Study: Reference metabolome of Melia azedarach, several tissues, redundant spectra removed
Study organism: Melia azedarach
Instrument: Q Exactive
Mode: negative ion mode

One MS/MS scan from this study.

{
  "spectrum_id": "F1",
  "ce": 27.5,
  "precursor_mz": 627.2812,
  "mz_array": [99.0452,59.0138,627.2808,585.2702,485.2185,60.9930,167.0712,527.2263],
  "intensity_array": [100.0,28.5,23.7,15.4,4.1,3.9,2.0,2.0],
  "ion": ["C5H7O2-","C2H3O2-","C34H43O11- (precursor)","C32H41O10- (C2H2O lost)","C27H33O8-","","",""]
}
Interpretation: C34H43O11-; most likely C34H44O11 as [M-H]-. No structure assigned.
